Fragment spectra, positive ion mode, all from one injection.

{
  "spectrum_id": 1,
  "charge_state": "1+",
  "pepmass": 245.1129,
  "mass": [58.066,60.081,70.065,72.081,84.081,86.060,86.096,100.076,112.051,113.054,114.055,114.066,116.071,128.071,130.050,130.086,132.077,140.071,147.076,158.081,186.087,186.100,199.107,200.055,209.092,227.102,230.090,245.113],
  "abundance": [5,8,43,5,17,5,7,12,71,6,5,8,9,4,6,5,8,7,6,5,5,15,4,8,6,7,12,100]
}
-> C10H17N2O5+; most likely C10H16N2O5 as [M+H]+. No structure assigned. Estimated probability 0.77. Retention 0.3 min.
Assigned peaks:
- 58.066 C3H8N+
- 60.081 C3H10N+
- 70.065 C4H8N+
- 72.081 C4H10N+
- 84.081 C5H10N+
- 86.060 C4H8NO+
- 86.096 C5H12N+
- 100.076 C5H10NO+
- 114.055 C5H8NO2+
- 116.071 C5H10NO2+
- 128.071 C6H10NO2+
- 130.050 C5H8NO3+
- 130.086 C6H12NO2+
- 140.071 C7H10NO2+
- 147.076 C5H11N2O3+ loss of C5H6O2
- 158.081 C7H12NO3+ loss of C3H5NO2
- 199.107 C9H15N2O3+ loss of CH2O2
- 200.055 C8H10NO5+ loss of C2H7N
- 209.092 C10H13N2O3+ loss of 2 H2O
- 227.102 C10H15N2O4+ loss of H2O
- 230.090 C9H14N2O5+•
- 245.113 precursor
Chance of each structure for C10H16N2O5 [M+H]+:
- Prolylglutamic acid, O=C(O)CCC(NC(=O)C1CCCN1)C(=O)O (23%)
- Glu-Pro, NC(CCC(=O)O)C(=O)N1CCCC1C(=O)O (4%)
- not listed (73%)

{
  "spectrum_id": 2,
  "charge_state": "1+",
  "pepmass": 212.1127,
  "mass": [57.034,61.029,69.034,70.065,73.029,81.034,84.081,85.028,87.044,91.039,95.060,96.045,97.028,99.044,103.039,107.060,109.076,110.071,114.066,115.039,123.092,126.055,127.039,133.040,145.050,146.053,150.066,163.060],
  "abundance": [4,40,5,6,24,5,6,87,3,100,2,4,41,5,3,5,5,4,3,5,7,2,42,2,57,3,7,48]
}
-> Likely Methyl beta-galactoside, COC1OC(CO)C(O)C(O)C1O or a close isomer (C7H14O6, [M+NH4]+). Likely class: Organooxygen compounds. Estimated probability 0.71. Retention 0.3 min.
Assigned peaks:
- 61.029 C2H5O2+
- 69.034 C4H5O+
- 73.029 C3H5O2+
- 81.034 C5H5O+
- 85.028 C4H5O2+
- 91.039 C3H7O3+
- 97.028 C5H5O2+
- 99.044 C5H7O2+
- 115.039 C5H7O3+ loss of C2H11NO3
- 127.039 C6H7O3+ loss of CH11NO3
- 145.050 C6H9O4+ loss of CH9NO2
- 163.060 C6H11O5+ loss of CH7NO
Chance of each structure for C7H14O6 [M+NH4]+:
- Methyl beta-galactoside, COC1OC(CO)C(O)C(O)C1O (71%)
- not listed (29%)

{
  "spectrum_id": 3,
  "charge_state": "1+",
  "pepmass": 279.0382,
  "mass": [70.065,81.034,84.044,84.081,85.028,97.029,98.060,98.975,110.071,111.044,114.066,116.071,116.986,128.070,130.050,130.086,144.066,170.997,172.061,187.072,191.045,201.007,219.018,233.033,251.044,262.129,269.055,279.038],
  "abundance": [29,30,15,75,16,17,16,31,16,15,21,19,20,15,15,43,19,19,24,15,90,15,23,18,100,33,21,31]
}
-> Precursor loses CO to 251.044, C2H4O2 to 219.018, C6H10O5 to 116.986, C6H12O6 to 98.975. Small ions: 144.066 C6H10NO3+, 130.086 C6H12NO2+, 130.050 C5H8NO3+, 116.071 C5H10NO2+, 114.066 C4H8N3O+, 111.044 C6H7O2+, 110.071 C5H8N3+, 98.060 C5H8NO+, 97.029 C5H5O2+, 85.028 C4H5O2+, 84.081 C5H10N+, 84.044 C4H6NO+, 81.034 C5H5O+, 70.065 C4H8N+. Possible markers: 110.071 (histidine immonium), 84.081 (lysine or pipecolate immonium), 70.065 (proline immonium). Retention 0.3 min.

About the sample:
Organism: Mus musculus
Mass spectrometer: Q Exactive
Study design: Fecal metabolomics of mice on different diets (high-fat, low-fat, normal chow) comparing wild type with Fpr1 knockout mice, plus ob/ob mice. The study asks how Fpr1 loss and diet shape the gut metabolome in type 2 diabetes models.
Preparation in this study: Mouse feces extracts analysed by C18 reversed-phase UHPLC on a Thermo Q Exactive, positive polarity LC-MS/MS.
Medium: normal chow diet
Genotype: wild type
Material: feces
Study: SEED - Fpr1
Tags: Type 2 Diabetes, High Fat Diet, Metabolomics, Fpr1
